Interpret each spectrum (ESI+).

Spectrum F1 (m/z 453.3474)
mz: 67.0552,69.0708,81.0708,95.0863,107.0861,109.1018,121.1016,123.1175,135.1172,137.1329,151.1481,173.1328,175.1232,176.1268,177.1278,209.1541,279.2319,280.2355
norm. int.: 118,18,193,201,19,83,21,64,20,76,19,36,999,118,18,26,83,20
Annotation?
Peaks explained: 175.1232 C11H15N2+, 95.0863 C7H11+, 81.0708 C6H9+, 67.0552 C5H7+. Ion formula probably C29H45N2O2+. RT 621 s.

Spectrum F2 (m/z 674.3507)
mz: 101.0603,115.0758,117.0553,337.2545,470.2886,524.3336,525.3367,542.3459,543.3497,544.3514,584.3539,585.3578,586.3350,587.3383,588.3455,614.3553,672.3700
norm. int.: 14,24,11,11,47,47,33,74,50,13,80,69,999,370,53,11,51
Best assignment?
Ion formula probably C34H53NNaO11+. This ion alone may not settle the call. RT 622 s.

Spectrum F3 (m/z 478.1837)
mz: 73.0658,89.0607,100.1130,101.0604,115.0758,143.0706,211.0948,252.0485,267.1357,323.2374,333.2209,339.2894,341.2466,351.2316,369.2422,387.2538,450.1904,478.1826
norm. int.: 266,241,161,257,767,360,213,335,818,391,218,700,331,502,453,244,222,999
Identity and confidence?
Precursor loses CO to 450.1904. Fragment formulas: 267.1357 C16H20NaO2+, 252.0485 C9H11NNaO6+, 115.0758 C6H11O2+, 73.0658 C4H9O+. Ion formula probably C25H29NNaO7+. RT 622 s.

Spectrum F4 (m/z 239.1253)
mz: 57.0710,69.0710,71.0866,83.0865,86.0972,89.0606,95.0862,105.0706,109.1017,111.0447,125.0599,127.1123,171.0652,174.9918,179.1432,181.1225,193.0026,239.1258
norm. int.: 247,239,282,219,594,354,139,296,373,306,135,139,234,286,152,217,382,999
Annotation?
Fragments with one fitting formula: 109.1017 C8H13+, 89.0606 C4H9O2+, 71.0866 C5H11+. RT 623 s.

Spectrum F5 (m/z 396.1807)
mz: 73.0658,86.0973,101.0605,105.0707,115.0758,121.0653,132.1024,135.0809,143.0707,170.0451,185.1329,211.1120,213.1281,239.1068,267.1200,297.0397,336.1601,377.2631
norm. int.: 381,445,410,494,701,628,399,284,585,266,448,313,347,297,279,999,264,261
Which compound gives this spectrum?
Precursor loses C2H4O2 to 336.1601. Likely formula C23H25NO5 ([M+H]+, ion C23H26NO5+). This scan alone may not settle the call. RT 623 s.

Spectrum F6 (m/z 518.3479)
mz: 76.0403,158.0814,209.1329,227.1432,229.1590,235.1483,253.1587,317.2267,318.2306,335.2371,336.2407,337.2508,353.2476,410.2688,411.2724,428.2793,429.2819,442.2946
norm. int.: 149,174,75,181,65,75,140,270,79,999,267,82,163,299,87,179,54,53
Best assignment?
Fragments: 428.2793 C26H38NO4+, 227.1432 C16H19O+, 158.0814 C7H12NO3+. Ion formula probably C30H48NO6+. RT 623 s.

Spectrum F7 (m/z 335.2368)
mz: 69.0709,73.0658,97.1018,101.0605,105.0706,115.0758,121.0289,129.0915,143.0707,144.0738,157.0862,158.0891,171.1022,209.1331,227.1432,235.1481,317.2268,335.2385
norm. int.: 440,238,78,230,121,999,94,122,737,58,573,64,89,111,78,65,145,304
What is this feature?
Precursor loses H2O to 317.2268. Ion formula probably C24H31O+. This scan alone may not settle the call. Some main peaks are unassigned, so the spectrum may be mixed. RT 626 s.

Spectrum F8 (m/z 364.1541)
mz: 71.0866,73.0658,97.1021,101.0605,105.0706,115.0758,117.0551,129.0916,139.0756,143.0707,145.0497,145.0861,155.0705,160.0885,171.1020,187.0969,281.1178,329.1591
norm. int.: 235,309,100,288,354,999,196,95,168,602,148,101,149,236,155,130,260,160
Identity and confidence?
Ion formula probably C22H22NO4+. This scan alone may not settle the call. RT 628 s.

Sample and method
Species: Fusarium fujikuroi
MS platform: Q Exactive
Material: culture extract
Medium: high-nitrogen ICI medium (60 mM NH4NO3)
Treatment: conditioned medium of R. solanacearum ΔrmyA mutant (no ralsolamycin)
Project: Fusarium
MassIVE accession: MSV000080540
